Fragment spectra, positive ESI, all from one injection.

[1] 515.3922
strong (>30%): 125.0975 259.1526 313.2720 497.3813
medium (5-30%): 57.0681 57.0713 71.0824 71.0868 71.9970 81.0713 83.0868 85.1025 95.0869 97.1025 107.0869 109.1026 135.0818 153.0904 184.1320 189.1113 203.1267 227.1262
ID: Ion formula probably C29H55O7+. Another ion of the same compound would help confirm this. Retention 11.4 min.
Peak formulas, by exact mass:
153.0904: C9H13O2+
189.1113: C9H17O4+
203.1267: C10H19O4+
227.1262: C12H19O4+
259.1526: C13H23O5+
313.2720: C19H37O3+
497.3813: C29H53O6+ loss of H2O

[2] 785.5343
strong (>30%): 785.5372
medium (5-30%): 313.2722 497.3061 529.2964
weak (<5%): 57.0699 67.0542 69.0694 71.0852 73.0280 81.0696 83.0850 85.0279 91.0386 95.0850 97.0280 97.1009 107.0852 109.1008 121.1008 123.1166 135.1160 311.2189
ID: Small ions: 135.1160 C10H15+, 123.1166 C9H15+, 121.1008 C9H13+, 109.1008 C8H13+, 107.0852 C8H11+, 97.1009 C7H13+, 97.0280 C5H5O2+, 95.0850 C7H11+, 91.0386 C3H7O3+, 85.0279 C4H5O2+, 83.0850 C6H11+, 81.0696 C6H9+, 73.0280 C3H5O2+, 71.0852 C5H11+, 69.0694 C5H9+, 67.0542 C5H7+, 57.0699 C4H9+. Retention 11.8 min.

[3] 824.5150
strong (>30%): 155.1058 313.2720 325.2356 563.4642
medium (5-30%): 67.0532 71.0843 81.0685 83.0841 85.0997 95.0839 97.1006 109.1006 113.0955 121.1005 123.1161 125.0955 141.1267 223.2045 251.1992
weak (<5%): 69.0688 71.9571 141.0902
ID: Small ions: 155.1058 C9H15O2+, 141.1267 C9H17O+, 125.0955 C8H13O+, 123.1161 C9H15+, 121.1005 C9H13+, 113.0955 C7H13O+, 109.1006 C8H13+, 97.1006 C7H13+. Retention 11.8 min.

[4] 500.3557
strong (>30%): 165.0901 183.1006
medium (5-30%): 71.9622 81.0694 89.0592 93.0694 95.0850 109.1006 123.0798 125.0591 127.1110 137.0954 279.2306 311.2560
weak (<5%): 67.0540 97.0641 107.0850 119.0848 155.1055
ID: Likely formula C27H46O7 ([M+NH4]+, ion C27H50NO7+). Retention 11.1 min.
Peak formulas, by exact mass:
81.0694: C6H9+
93.0694: C7H9+
95.0850: C7H11+
109.1006: C8H13+
123.0798: C8H11O+
125.0591: C7H9O2+
127.1110: C8H15O+
137.0954: C9H13O+
155.1055: C9H15O2+
165.0901: C10H13O2+
183.1006: C10H15O3+
279.2306: C18H31O2+
311.2560: C19H35O3+ loss of C8H15NO4

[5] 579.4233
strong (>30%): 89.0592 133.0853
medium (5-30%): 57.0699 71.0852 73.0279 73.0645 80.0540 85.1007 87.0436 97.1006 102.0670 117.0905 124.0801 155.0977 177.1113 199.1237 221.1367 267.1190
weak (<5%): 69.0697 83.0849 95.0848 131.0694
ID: Candidate ion formulas, none certain: C34H59O7+ (score 0.58, explains 80%). The first would be C34H58O7 as [M+H]+. If C34H59O7+: fragment formulas: 131.0694 C6H11O3+, 117.0905 C6H13O2+, 97.1006 C7H13+, 87.0436 C4H7O2+, 85.1007 C6H13+, 73.0645 C4H9O+, 73.0279 C3H5O2+, 71.0852 C5H11+, 69.0697 C5H9+, 57.0699 C4H9+. Retention 11.6 min.

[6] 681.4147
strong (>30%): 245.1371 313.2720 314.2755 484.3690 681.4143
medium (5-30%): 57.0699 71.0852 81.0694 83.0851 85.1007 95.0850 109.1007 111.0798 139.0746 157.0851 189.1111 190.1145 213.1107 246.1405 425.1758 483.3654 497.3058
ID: Small ions: 157.0851 C8H13O3+, 139.0746 C8H11O2+, 111.0798 C7H11O+, 109.1007 C8H13+, 95.0850 C7H11+, 85.1007 C6H13+, 83.0851 C6H11+, 81.0694 C6H9+, 71.0852 C5H11+, 57.0699 C4H9+. Retention 11.2 min.

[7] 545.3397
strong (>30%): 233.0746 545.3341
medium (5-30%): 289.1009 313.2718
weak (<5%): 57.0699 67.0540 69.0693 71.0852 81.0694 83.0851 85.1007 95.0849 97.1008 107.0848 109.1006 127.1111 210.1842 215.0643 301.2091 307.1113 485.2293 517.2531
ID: Small ions: 127.1111 C8H15O+, 109.1006 C8H13+, 107.0848 C8H11+, 97.1008 C7H13+, 95.0849 C7H11+, 85.1007 C6H13+, 83.0851 C6H11+, 81.0694 C6H9+, 71.0852 C5H11+, 67.0540 C5H7+, 57.0699 C4H9+. Retention 11.5 min.

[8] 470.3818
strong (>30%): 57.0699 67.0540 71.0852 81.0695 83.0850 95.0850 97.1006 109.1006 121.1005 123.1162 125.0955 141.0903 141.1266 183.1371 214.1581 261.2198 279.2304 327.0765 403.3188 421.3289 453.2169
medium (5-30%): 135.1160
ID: Ion formula probably C27H52NO5+. Retention 11.5 min.
Peak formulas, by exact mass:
57.0699: C4H9+
67.0540: C5H7+
71.0852: C5H11+
81.0695: C6H9+
83.0850: C6H11+
95.0850: C7H11+
97.1006: C7H13+
109.1006: C8H13+
121.1005: C9H13+
123.1162: C9H15+
125.0955: C8H13O+
135.1160: C10H15+
141.0903: C8H13O2+
141.1266: C9H17O+
183.1371: C11H19O2+
214.1581: C15H20N+
279.2304: C18H31O2+ loss of C9H21NO3
403.3188: C26H43O3+ loss of CH9NO2
421.3289: C26H45O4+ loss of CH7NO

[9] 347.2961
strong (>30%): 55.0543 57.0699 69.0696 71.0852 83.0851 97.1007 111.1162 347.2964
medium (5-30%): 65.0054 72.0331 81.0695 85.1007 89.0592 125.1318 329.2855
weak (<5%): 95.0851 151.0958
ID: Ion formula probably C20H43O2S+. Retention 11.8 min.
Structure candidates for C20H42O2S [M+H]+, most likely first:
CS(=O)CCCCCCCCCCCCCCCCCCCO (in silico) (11%)
something else (89%)
Peak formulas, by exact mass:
55.0543: C4H7+
57.0699: C4H9+
65.0054: CH5OS+
69.0696: C5H9+
71.0852: C5H11+
81.0695: C6H9+
83.0851: C6H11+
85.1007: C6H13+
95.0851: C7H11+
97.1007: C7H13+
111.1162: C8H15+
125.1318: C9H17+
329.2855: C20H41OS+ loss of H2O
347.2964: C20H43O2S+ (precursor)

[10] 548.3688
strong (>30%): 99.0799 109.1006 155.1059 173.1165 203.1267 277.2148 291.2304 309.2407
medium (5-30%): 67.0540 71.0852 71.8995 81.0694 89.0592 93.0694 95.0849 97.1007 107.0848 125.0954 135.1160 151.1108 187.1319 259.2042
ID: Candidate ion formulas, none certain: C28H55NO7P+ (score 0.69, explains 96%). The first would be C28H54NO7P as [M+H]+. If C28H55NO7P+: fragment formulas: 309.2407 C19H33O3+, 291.2304 C19H31O2+, 277.2148 C18H29O2+, 259.2042 C18H27O+, 203.1267 C10H19O4+, 187.1319 C10H19O3+, 173.1165 C9H17O3+, 155.1059 C9H15O2+, 151.1108 C10H15O+, 135.1160 C10H15+, 125.0954 C8H13O+, 109.1006 C8H13+, 107.0848 C8H11+, 99.0799 C6H11O+, 97.1007 C7H13+, 95.0849 C7H11+, 93.0694 C7H9+, 81.0694 C6H9+, 71.0852 C5H11+, 67.0540 C5H7+. Retention 11.6 min.

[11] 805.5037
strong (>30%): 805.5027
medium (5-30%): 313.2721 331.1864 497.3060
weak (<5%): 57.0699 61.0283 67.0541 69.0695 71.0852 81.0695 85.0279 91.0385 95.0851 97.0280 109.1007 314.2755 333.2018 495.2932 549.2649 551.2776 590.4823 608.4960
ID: Likely formula C43H74O12 ([M+Na]+, ion C43H74NaO12+). Retention 11.7 min.
Peak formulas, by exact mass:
57.0699: C4H9+
61.0283: C2H5O2+
67.0541: C5H7+
69.0695: C5H9+
71.0852: C5H11+
81.0695: C6H9+
85.0279: C4H5O2+
91.0385: C3H7O3+
95.0851: C7H11+
97.0280: C5H5O2+
109.1007: C8H13+
313.2721: C19H37O3+
331.1864: C18H28NaO4+
333.2018: C18H30NaO4+
495.2932: C27H43O8+
497.3060: C25H46NaO8+
549.2649: C27H42NaO10+
805.5027: C43H74NaO12+ (precursor)

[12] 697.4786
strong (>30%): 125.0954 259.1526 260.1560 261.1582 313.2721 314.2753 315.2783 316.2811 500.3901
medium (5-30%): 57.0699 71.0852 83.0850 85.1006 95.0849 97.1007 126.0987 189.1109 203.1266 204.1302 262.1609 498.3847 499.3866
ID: Small ions: 125.0954 C8H13O+, 97.1007 C7H13+, 95.0849 C7H11+, 85.1006 C6H13+, 83.0850 C6H11+, 71.0852 C5H11+, 57.0699 C4H9+. Retention 11.4 min.

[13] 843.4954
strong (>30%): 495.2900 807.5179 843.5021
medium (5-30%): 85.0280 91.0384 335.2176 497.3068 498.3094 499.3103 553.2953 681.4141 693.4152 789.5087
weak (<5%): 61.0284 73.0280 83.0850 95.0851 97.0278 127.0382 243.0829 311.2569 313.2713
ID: Precursor loses HCl to 807.5179. Small ions: 91.0384 C3H7O3+, 85.0280 C4H5O2+. Retention 11.6 min.

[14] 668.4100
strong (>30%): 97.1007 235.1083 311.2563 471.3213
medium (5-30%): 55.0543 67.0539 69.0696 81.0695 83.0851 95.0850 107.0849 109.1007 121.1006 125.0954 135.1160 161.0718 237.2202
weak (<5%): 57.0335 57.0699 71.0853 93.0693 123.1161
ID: Candidate ion formulas, none certain: C32H63NO11P+ (score 0.83, explains 100%); C37H59NNaO8+ (score 0.09, explains 93%). If C32H63NO11P+: peaks explained: 471.3213 C26H48O5P+, 311.2563 C19H35O3+, 237.2202 C16H29O+, 235.1083 C10H20O4P+, 135.1160 C10H15+, 125.0954 C8H13O+, 121.1006 C9H13+, 109.1007 C8H13+, 107.0849 C8H11+, 97.1007 C7H13+, 95.0850 C7H11+, 83.0851 C6H11+, 81.0695 C6H9+, 69.0696 C5H9+, 67.0539 C5H7+, 57.0699 C4H9+, 55.0543 C4H7+. Retention 11.3 min.

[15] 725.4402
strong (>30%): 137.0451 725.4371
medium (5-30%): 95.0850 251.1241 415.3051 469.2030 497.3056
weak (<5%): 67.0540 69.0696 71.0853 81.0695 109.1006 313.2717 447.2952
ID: Small ions: 137.0451 C5H5N4O+, 95.0850 C7H11+. Retention 11.2 min.

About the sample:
Source given for the study: environmental samples
Study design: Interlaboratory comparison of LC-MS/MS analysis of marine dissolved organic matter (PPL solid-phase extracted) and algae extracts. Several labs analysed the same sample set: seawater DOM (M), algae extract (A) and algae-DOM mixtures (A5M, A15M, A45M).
Sample: material: algae extract; method: laboratory 30; extract: PPL solid-phase extraction
Title: DOM LC-MS/MS Interlab Comparison 2020 COMPILED Dataset
